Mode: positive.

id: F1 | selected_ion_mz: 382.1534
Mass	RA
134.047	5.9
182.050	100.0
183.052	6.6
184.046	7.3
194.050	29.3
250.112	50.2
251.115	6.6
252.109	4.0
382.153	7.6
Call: [M+H]+ of C16H23N5O4S, probably CSc1nc(NCC=C(C)C)c2ncn(C3OC(CO)C(O)C3O)c2n1. Class: Purine nucleosides. (p = 0.74). Eluted at 280 s.
Annotated peaks: 184.046 C5H6N5O3+; 250.112 C11H16N5S+ (piece *n1cnc2c(NCC=C(C)C)nc(SC)nc21); 252.109 C10H14N5O3+; 382.153 C16H24N5O4S+ precursor
Chance of each structure for C16H23N5O4S [M+H]+: CSc1nc(NCC=C(C)C)c2ncn(C3OC(CO)C(O)C3O)c2n1 (74%); none of these (26%)

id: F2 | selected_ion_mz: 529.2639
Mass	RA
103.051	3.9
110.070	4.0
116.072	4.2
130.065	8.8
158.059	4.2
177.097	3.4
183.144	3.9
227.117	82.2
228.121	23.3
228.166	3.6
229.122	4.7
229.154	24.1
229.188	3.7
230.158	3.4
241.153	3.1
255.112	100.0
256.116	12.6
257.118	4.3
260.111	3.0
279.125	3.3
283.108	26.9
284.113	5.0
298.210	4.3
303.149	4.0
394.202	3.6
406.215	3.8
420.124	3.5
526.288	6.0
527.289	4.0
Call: Best ion formula, uncertain: C27H37N4O7+. This ion alone may not settle the call. (p = 0.88). Eluted at 271 s.
Annotated peaks: 110.070 C5H8N3+; 116.072 C5H10NO2+; 130.065 C9H8N+; 227.117 C14H15N2O+; 229.154 C11H21N2O3+; 255.112 C15H15N2O2+; 283.108 C16H15N2O3+; 298.210 C15H28N3O3+

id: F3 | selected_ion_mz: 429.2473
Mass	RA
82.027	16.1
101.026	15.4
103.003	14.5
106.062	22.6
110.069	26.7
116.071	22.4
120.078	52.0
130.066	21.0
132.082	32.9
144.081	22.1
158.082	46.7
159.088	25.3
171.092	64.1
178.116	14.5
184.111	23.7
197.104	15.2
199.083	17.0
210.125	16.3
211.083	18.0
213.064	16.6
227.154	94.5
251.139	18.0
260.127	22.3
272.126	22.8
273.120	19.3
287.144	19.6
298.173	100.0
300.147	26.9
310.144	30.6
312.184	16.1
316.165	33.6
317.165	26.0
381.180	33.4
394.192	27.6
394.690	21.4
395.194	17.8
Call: Likely formula C23H32N4O4 ([M+H]+, ion C23H33N4O4+). A better scan would help confirm this. (p = 0.79). Eluted at 264 s.
Annotated peaks: 103.003 C3H3O4+; 116.071 C5H10NO2+; 120.078 C3H10N3O2+; 130.066 C9H8N+; 132.082 C9H10N+; 144.081 C10H10N+; 158.082 C7H12NO3+; 159.088 C5H11N4O2+; 171.092 C11H11N2+; 184.111 C13H14N+; 197.104 C8H13N4O2+; 199.083 C7H11N4O3+; 210.125 C10H16N3O2+; 211.083 C8H11N4O3+; 227.154 C15H19N2+; 251.139 C13H19N2O3+; 260.127 C15H18NO3+; 272.126 C16H18NO3+; 287.144 C21H19O+; 298.173 C14H24N3O4+; 310.144 C19H20NO3+; 316.165 C17H22N3O3+; 317.165 C21H21N2O+

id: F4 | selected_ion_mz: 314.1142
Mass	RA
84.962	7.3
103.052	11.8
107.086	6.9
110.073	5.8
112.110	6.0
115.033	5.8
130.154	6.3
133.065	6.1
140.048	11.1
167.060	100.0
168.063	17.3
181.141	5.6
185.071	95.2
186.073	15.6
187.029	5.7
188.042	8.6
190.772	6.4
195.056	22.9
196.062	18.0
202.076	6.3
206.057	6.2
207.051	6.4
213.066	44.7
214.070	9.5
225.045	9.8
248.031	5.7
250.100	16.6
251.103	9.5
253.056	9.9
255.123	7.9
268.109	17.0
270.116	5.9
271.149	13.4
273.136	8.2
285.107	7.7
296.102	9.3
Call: [M+H]+ of C16H15N3O4; best candidate, uncertain: CC(O)C(NC(=O)c1cc2c(cn1)[nH]c1ccccc12)C(=O)O. (p = 0.57). Eluted at 282 s.
Annotated peaks: 103.052 C3H7N2O2+; 107.086 C8H11+; 133.065 C9H9O+; 140.048 C10H6N+; 167.060 C11H7N2+; 185.071 C11H9N2O+; 195.056 C12H7N2O+; 196.062 C9H10NO4+; 206.057 C9H8N3O3+; 213.066 C12H9N2O2+; 250.100 C15H12N3O+ (loss of CH2O2 + H2O); 268.109 C15H14N3O2+ (loss of CH2O2); 296.102 C16H14N3O3+ (loss of H2O)
Chance of each structure for C16H15N3O4 [M+H]+: CC(O)C(NC(=O)c1cc2c(cn1)[nH]c1ccccc12)C(=O)O (57%); CC(O)C(NC(=O)c1nccc2c1[nH]c1ccccc12)C(=O)O (in silico) (4%); none of these (39%)

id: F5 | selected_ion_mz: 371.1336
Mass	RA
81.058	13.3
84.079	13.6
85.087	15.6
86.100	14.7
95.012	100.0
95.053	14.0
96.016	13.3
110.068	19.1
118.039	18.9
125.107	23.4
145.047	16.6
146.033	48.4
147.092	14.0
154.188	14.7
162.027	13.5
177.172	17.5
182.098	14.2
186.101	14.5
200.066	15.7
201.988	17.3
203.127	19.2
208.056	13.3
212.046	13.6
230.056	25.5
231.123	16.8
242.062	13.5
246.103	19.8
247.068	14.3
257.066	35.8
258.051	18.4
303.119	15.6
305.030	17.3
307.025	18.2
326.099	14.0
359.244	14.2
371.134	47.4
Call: Low-mass fragments fit 84.079 C5H10N+. Tentative formulas, best first: C18H19N4O5+ 0.11. Eluted at 289 s.

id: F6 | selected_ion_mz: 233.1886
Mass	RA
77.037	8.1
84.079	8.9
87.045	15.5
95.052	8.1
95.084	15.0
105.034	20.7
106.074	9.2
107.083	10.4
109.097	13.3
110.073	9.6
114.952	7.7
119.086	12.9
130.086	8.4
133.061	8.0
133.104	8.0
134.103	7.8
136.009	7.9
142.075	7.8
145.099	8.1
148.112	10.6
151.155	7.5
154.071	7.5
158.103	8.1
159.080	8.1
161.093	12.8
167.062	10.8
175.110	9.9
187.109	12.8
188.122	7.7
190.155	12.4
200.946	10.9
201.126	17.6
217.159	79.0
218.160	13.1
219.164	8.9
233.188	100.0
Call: Low-mass fragments fit 87.045 C4H7O2+. Eluted at 274 s.

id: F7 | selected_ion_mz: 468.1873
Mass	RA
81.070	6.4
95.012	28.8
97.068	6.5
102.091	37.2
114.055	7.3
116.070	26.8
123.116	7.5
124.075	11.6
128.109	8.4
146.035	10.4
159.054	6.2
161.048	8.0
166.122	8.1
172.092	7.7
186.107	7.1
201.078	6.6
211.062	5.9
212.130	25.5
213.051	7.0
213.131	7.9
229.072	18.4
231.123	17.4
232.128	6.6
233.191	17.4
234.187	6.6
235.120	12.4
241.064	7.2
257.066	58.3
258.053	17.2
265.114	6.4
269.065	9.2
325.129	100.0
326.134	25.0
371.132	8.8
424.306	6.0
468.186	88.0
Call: Low-mass fragments fit 116.070 C5H10NO2+. Tentative formulas, best first: C22H30NO10+ 0.23. Eluted at 286 s.

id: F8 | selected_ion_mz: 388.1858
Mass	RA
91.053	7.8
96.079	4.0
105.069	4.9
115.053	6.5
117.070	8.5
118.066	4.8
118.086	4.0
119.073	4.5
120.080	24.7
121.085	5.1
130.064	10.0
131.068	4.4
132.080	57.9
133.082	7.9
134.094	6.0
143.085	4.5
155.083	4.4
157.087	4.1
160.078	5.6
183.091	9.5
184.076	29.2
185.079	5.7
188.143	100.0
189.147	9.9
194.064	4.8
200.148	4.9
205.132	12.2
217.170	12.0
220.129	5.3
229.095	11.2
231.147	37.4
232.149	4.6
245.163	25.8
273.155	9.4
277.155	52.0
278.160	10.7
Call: Best ion formula, uncertain: C20H26N3O5+. (p = 0.61). Eluted at 256 s.
Annotated peaks: 91.053 C7H7+; 105.069 C8H9+; 115.053 C9H7+; 117.070 C9H9+; 118.066 C8H8N+; 120.080 C8H10N+; 130.064 C9H8N+; 132.080 C9H10N+; 143.085 C11H11+; 155.083 C7H11N2O2+; 157.087 C8H13O3+; 160.078 C10H10NO+; 183.091 C12H11N2+; 184.076 C12H10NO+; 188.143 C13H18N+; 205.132 C12H17N2O+; 217.170 C14H21N2+; 220.129 C8H18N3O4+; 229.095 C13H13N2O2+; 245.163 C15H21N2O+; 277.155 C15H21N2O3+

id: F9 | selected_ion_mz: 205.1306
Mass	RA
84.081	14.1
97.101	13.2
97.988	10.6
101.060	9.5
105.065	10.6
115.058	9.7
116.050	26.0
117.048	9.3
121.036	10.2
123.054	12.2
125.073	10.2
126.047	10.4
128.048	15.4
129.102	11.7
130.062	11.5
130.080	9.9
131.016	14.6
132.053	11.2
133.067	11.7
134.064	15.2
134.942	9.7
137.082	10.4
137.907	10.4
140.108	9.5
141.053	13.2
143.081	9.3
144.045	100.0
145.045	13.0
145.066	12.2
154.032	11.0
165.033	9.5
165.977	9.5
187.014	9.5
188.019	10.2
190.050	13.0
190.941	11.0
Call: Low-mass fragments fit 97.101 C7H13+, 84.081 C5H10N+. Eluted at 259 s.

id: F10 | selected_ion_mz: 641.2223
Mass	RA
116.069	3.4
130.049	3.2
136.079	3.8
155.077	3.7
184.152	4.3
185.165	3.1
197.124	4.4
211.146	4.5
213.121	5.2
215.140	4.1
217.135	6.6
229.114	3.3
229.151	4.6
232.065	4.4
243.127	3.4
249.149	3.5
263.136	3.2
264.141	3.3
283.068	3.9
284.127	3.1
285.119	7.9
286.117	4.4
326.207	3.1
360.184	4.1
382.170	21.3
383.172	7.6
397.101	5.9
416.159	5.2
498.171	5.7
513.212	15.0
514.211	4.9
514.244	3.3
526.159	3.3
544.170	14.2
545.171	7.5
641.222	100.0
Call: Best ion formula, uncertain: C29H38N4NaO9S+. This ion alone may not settle the call. (p = 0.68). Eluted at 263 s.
Annotated peaks: 136.079 C5H14NOS+; 185.165 C10H21N2O+; 229.151 C9H22N2NaO3+; 641.222 C29H38N4NaO9S+ precursor

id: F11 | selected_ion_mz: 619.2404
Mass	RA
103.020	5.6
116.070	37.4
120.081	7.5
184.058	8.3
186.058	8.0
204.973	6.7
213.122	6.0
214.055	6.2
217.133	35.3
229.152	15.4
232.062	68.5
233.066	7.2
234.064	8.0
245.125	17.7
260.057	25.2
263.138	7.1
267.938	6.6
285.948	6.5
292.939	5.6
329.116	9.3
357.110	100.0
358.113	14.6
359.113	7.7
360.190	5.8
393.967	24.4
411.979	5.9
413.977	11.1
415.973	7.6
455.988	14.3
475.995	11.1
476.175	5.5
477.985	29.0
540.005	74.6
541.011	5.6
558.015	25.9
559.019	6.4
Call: Likely formula C29H38N4O9S ([M+H]+, ion C29H39N4O9S+). (p = 0.76). Eluted at 261 s.
Annotated peaks: 116.070 C5H10NO2+; 120.081 C8H10N+; 186.058 C8H12NO2S+; 204.973 C4HN2O8+; 217.133 C13H17N2O+; 245.125 C9H17N4O4+; 360.190 C19H26N3O4+

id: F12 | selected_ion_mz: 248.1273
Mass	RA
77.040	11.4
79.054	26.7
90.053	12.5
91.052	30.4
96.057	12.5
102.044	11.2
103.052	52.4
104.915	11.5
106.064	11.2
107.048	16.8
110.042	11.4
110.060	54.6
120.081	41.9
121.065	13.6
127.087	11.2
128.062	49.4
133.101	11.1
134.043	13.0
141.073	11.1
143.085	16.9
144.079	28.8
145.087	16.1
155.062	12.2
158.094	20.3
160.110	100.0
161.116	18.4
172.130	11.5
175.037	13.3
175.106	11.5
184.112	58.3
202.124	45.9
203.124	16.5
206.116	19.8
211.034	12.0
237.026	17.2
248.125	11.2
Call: Likely formula C14H17NO3 ([M+H]+, ion C14H18NO3+). (p = 0.77). Eluted at 267 s.
Annotated peaks: 77.040 C6H5+; 79.054 C6H7+; 103.052 C8H7+; 106.064 C7H8N+; 107.048 C7H7O+; 110.060 C6H8NO+; 120.081 C8H10N+; 121.065 C8H9O+; 133.101 C10H13+; 143.085 C11H11+; 144.079 C10H10N+; 145.087 C7H13O3+; 175.037 C10H7O3+ (loss of C4H11N); 184.112 C13H14N+ (loss of CH2O2 + H2O); 202.124 C13H16NO+ (loss of CH2O2); 206.116 C12H16NO2+ (loss of C2H2O)
Chance of each structure for C14H17NO3 [M+H]+: 2-(4-oxopent-2-en-2-ylamino)-3-phenylpropanoic acid, CC(=O)C=C(C)NC(Cc1ccccc1)C(=O)O (30%); 2-[acetyl(prop-2-enyl)amino]-3-phenylpropanoic acid, C=CCN(C(C)=O)C(Cc1ccccc1)C(=O)O (6%); none of these (64%)

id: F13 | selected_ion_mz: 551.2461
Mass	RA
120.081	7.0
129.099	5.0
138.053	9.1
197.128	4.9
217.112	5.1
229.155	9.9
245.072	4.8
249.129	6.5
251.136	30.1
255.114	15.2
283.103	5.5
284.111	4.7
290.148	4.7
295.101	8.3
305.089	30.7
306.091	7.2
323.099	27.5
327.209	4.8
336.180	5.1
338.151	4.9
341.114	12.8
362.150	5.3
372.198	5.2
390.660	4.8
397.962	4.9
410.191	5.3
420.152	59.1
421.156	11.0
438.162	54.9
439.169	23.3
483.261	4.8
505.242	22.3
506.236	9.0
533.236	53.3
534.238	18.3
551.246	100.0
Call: Likely formula C27H36N4O7 ([M+Na]+, ion C27H36N4NaO7+). A better scan would help confirm this. (p = 0.78). Eluted at 269 s.
Annotated peaks: 120.081 C8H10N+; 249.129 C18H17O+; 420.152 C21H23N3NaO5+; 439.169 C23H28NaO7+; 505.242 C26H34N4NaO5+ (loss of CH2O2); 533.236 C27H34N4NaO6+ (loss of H2O); 551.246 C27H36N4NaO7+ precursor

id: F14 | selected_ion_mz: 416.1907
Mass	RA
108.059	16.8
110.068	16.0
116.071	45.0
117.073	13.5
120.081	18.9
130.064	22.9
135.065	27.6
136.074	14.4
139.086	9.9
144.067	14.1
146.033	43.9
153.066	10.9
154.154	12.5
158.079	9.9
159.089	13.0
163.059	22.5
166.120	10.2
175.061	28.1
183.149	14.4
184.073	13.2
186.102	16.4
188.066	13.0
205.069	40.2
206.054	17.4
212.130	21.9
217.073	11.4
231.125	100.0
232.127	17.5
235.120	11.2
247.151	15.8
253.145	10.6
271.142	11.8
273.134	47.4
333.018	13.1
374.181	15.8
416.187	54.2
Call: Mass differences fit C2H2O to 374.181. Low-mass fragments fit 116.071 C5H10NO2+. Eluted at 267 s.

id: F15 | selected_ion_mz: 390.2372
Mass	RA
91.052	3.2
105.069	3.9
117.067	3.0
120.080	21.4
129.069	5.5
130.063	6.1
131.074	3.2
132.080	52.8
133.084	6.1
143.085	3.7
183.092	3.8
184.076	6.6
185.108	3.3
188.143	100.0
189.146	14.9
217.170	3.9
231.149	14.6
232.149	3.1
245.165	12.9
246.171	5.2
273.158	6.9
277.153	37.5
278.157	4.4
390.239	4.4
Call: Best ion formula, uncertain: C21H32N3O4+. (p = 0.78). Eluted at 257 s.
Annotated peaks: 120.080 C8H10N+; 129.069 C10H9+; 132.080 C9H10N+; 184.076 C12H10NO+; 188.143 C13H18N+; 231.149 C14H19N2O+; 245.165 C15H21N2O+; 273.158 C16H21N2O2+; 277.153 C15H21N2O3+; 390.239 C21H32N3O4+ precursor

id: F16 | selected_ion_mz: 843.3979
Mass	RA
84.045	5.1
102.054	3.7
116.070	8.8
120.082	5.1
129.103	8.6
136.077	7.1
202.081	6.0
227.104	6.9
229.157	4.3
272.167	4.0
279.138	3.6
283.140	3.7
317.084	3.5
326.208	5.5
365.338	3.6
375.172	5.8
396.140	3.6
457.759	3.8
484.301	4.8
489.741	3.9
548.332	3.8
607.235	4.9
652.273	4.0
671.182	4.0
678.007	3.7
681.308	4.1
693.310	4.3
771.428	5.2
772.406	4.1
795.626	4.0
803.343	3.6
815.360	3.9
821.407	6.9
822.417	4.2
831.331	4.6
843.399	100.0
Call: Best ion formula, uncertain: C41H56N8NaO10+. This ion alone may not settle the call. (p = 0.68). Eluted at 277 s.
Annotated peaks: 84.045 C4H6NO+; 120.082 C8H10N+; 129.103 C6H13N2O+; 136.077 C8H10NO+; 843.399 C41H56N8NaO10+ precursor

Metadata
Source given for the study: environmental samples
Instrument: maXis
Preparation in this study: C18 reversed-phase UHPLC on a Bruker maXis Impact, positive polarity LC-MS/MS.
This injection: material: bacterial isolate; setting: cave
Dataset: Cave Bacteria Metabolic Profiling
